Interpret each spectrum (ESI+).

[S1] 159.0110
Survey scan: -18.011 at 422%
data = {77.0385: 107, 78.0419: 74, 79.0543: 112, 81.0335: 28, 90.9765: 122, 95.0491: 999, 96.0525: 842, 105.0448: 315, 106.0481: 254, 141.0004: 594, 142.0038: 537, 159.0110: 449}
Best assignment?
C6H6O3S, seen as [M+H]+; assigned to Benzenesulfonic acid, O=S(=O)(O)c1ccccc1. RT = 585 s CE 30.

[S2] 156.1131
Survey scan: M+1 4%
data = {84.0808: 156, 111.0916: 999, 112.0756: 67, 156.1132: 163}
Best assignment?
Ion C7H14N3O+, likely [M+H]+ of C7H13N3O; structure open. Confidence 0.71. RT = 585 s CE 30.
Fragment ions: 84.0808 C5H10N+ (C2H4N2O lost) | 111.0916 C6H11N2+ (CH3NO lost) | 112.0756 C6H10NO+ (CH4N2 lost) | 156.1132 C7H14N3O+ (precursor)

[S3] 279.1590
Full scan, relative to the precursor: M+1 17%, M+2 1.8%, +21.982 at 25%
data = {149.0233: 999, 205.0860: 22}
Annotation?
Ion C16H23O4+, likely [M+H]+ of C16H22O4; structure open. Likely class: Benzene and substituted derivatives. Confidence 0.77. RT = 586 s CE 30.
Ranked candidates for C16H22O4 [M+H]+: Dibutyl phthalate, CCCCOC(=O)c1ccccc1C(=O)OCCCC 0.44 | Diisobutyl phthalate, CC(C)COC(=O)c1ccccc1C(=O)OCC(C)C 0.11 | Octyl hydrogen phthalate, CCCCCCCCOC(=O)c1ccccc1C(=O)O 0.06 | none of these 0.39
Fragment ions: 149.0233 C8H5O3+

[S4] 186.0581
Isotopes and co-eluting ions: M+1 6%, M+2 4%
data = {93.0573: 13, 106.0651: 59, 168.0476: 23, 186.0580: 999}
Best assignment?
Ion formula probably C8H12NO2S+. The call may need more than this one scan. Confidence 0.81. RT = 586 s CE 30.
Fragment ions: 93.0573 C6H7N+• | 106.0651 C7H8N+ (CH4O2S lost) | 168.0476 C8H10NOS+ (H2O lost) | 186.0580 C8H12NO2S+ (precursor)

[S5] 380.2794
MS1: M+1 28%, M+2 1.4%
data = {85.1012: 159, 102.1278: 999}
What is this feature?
Ion formula probably C22H38NO4+. Confidence 0.82. RT = 587 s CE 30.
Fragment ions: 85.1012 C6H13+ | 102.1278 C6H16N+

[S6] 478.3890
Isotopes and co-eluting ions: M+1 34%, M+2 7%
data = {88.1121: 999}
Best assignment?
Ion formula probably C29H52NO4+. Confidence 0.81. RT = 587 s CE 30.
Fragment ions: 88.1121 C5H14N+

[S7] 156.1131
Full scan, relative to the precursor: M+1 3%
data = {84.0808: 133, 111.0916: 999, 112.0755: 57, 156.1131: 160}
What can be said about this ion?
Ion C7H14N3O+, likely [M+H]+ of C7H13N3O; structure open. Likely class: Carboxylic acids and derivatives. Confidence 0.71. RT = 587 s CE 30.
Fragment ions: 84.0808 C5H10N+ (C2H4N2O lost) | 111.0916 C6H11N2+ (CH3NO lost) | 112.0755 C6H10NO+ (CH4N2 lost) | 156.1131 C7H14N3O+ (precursor)

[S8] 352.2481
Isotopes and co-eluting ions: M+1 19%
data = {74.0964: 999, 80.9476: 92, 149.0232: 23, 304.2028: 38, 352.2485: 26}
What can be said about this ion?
Ion formula probably C20H34NO4+. Confidence 0.88. RT = 587 s CE 30.
Fragment ions: 74.0964 C4H12N+ | 352.2485 C20H34NO4+ (precursor)

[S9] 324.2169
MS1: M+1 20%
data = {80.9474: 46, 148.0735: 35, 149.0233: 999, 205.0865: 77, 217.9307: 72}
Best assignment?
Ion C18H30NO4+, likely [M+NH4]+ of C18H26O4; structure open. Likely class: Benzene and substituted derivatives. Confidence 0.98. RT = 588 s CE 30.
Ranked candidates for C18H26O4 [M+NH4]+: 1-O-butyl 2-O-hexyl benzene-1,2-dicarboxylate, CCCCCCOC(=O)c1ccccc1C(=O)OCCCC 0.12 | none of these 0.88
Fragment ions: 149.0233 C8H5O3+

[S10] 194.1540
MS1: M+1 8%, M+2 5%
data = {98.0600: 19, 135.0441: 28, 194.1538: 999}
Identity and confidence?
Ion formula probably C12H20NO+. RT = 588 s CE 30.

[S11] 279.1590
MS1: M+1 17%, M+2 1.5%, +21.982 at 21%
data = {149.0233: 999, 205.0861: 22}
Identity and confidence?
Tentatively Dibutyl phthalate, CCCCOC(=O)c1ccccc1C(=O)OCCCC or a related isomer (C16H22O4, [M+H]+). Confidence 0.58. RT = 588 s CE 30.
Ranked candidates for C16H22O4 [M+H]+: Dibutyl phthalate, CCCCOC(=O)c1ccccc1C(=O)OCCCC 0.44 | Diisobutyl phthalate, CC(C)COC(=O)c1ccccc1C(=O)OCC(C)C 0.06 | Octyl hydrogen phthalate, CCCCCCCCOC(=O)c1ccccc1C(=O)O 0.05 | none of these 0.45
Fragment ions: 149.0233 C8H5O3+

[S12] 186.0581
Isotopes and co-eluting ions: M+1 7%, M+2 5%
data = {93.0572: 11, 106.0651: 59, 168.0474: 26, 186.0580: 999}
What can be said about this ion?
Ion formula probably C8H12NO2S+. The call may need more than this one scan. Confidence 0.81. RT = 589 s CE 30.
Fragment ions: 93.0572 C6H7N+• | 106.0651 C7H8N+ (CH4O2S lost) | 168.0474 C8H10NOS+ (H2O lost) | 186.0580 C8H12NO2S+ (precursor)

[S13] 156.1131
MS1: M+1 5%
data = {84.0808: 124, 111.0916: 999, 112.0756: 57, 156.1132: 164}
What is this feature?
Ion C7H14N3O+, likely [M+H]+ of C7H13N3O; structure open. Likely class: Carboxylic acids and derivatives. Confidence 0.71. RT = 590 s CE 30.
Fragment ions: 84.0808 C5H10N+ (C2H4N2O lost) | 111.0916 C6H11N2+ (CH3NO lost) | 112.0756 C6H10NO+ (CH4N2 lost) | 156.1132 C7H14N3O+ (precursor)

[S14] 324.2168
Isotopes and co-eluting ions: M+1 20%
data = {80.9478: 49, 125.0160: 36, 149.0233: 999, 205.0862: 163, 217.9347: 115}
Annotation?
Ion C18H30NO4+, likely [M+NH4]+ of C18H26O4; structure open. Likely class: Benzene and substituted derivatives. Confidence 0.97. RT = 591 s CE 30.
Ranked candidates for C18H26O4 [M+NH4]+: 1-O-butyl 2-O-hexyl benzene-1,2-dicarboxylate, CCCCCCOC(=O)c1ccccc1C(=O)OCCCC 0.12 | none of these 0.88
Fragment ions: 149.0233 C8H5O3+

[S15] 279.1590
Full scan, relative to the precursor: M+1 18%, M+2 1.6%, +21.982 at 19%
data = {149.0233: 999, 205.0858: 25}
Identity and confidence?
Tentatively Dibutyl phthalate, CCCCOC(=O)c1ccccc1C(=O)OCCCC or a related isomer (C16H22O4, [M+H]+). Likely class: Benzene and substituted derivatives. Confidence 0.57. RT = 591 s CE 30.
Ranked candidates for C16H22O4 [M+H]+: Dibutyl phthalate, CCCCOC(=O)c1ccccc1C(=O)OCCCC 0.44 | Diisobutyl phthalate, CC(C)COC(=O)c1ccccc1C(=O)OCC(C)C 0.06 | Octyl hydrogen phthalate, CCCCCCCCOC(=O)c1ccccc1C(=O)O 0.05 | none of these 0.45
Fragment ions: 149.0233 C8H5O3+

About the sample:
Organism or sample type: Homo sapiens
Acquired on: Thermo Q Exactive HF hybrid Orbitrap
Study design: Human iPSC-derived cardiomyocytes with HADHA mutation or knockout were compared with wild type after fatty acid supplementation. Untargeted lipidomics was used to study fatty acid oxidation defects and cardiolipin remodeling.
Material: iPSC-derived cardiomyocytes
Method: reversed phase C18, positive mode
Genotype: HADHA mutant
Time: 6 days
Treatment: fatty acid supplementation
Mass range: lowmz
Dataset: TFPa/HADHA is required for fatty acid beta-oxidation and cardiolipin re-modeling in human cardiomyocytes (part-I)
